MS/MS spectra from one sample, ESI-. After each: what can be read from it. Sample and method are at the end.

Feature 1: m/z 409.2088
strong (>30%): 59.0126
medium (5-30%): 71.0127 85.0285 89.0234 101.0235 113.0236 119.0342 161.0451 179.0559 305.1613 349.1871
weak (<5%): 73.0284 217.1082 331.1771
Ranked ion formulas (unconfirmed): C19H29N4O6- 0.09. CE 27.5.

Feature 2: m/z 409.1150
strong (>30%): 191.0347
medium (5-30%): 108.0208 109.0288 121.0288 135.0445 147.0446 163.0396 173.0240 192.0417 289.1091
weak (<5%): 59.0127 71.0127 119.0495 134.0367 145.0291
Likely metal adduct ion. (p = 0.52). CE 27.5.

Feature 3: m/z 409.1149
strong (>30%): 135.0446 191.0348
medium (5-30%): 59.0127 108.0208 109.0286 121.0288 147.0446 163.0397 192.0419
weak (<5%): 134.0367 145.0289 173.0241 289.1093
Likely metal adduct ion. (p = 0.52). CE 27.5.

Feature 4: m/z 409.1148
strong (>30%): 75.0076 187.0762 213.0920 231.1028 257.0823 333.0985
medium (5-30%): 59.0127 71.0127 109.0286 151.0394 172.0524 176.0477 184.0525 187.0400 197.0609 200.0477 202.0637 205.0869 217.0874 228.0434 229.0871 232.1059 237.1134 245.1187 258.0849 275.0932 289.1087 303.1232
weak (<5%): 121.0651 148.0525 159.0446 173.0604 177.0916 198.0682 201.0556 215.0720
Ranked ion formulas (unconfirmed): C20H17N4O6- 0.12. CE 27.5.

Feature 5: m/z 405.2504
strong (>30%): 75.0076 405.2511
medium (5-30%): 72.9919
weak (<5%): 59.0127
Ranked ion formulas (unconfirmed): C21H33N4O4- 0.47. CE 27.5.

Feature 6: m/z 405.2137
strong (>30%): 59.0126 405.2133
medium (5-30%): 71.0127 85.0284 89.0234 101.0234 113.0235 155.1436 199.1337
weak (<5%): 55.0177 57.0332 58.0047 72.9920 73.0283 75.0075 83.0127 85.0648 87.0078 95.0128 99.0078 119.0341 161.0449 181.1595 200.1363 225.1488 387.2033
Ranked ion formulas (unconfirmed): C20H29N4O5- 0.22. CE 27.5.

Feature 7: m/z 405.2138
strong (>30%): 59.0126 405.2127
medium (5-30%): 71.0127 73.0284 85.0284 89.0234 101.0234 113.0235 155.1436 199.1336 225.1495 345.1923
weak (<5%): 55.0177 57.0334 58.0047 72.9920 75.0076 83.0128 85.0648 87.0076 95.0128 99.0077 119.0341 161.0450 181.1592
Losses from the precursor: C2H4O2 to 345.1923. Ranked ion formulas (unconfirmed): C20H29N4O5- 0.30. CE 27.5.

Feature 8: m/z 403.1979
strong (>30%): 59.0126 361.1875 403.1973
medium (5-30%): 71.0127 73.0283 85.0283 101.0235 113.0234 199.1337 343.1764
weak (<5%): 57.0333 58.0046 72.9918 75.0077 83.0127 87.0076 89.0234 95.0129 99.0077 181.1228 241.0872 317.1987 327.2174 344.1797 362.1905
Losses from the precursor: C2H2O to 361.1875, C2H4O2 to 343.1764. CE 27.5.

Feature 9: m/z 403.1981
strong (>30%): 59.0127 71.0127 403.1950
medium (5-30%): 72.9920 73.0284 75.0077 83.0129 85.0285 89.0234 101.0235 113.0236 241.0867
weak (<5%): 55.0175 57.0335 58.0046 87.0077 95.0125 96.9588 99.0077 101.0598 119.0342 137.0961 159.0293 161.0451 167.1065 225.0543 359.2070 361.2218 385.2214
Ranked ion formulas (unconfirmed): C20H27N4O5- 0.11. CE 27.5.

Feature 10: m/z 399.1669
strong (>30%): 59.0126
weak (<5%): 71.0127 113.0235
Ranked ion formulas (unconfirmed): C20H23N4O5- 0.26. CE 27.5.

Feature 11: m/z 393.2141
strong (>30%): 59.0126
Ranked ion formulas (unconfirmed): C19H29N4O5- 0.51. If right, neutral C19H30N4O5, [M-H]-. CE 27.5.

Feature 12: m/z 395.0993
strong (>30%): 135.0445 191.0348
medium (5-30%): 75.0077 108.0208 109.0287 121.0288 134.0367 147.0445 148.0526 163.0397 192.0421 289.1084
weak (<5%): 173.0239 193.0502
Low-mass fragments fit 108.0208 C4H2N3O-. Ranked ion formulas (unconfirmed): C19H15N4O6- 0.21. CE 27.5.

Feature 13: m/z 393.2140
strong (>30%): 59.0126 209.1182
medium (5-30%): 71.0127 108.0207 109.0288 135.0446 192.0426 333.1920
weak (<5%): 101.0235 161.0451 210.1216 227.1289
Low-mass fragments fit 108.0207 C4H2N3O-. Ranked ion formulas (unconfirmed): C19H29N4O5- 0.31. CE 27.5.

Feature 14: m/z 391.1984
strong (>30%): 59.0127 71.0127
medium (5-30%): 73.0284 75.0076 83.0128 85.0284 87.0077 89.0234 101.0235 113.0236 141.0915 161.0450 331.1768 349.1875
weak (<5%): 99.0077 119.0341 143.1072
Losses from the precursor: C2H2O to 349.1875. Ranked ion formulas (unconfirmed): C19H27N4O5- 0.14. CE 27.5.

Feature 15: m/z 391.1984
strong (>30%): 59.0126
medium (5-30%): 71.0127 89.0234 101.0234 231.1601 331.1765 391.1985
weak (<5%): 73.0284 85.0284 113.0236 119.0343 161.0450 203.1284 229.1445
Ranked ion formulas (unconfirmed): C19H27N4O5- 0.34. CE 27.5.

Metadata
Study organism: Causonis japonica
Acquired on: Q Exactive
Project: Reference metabolome of Causonis japonica, several tissues, redundant spectra removed
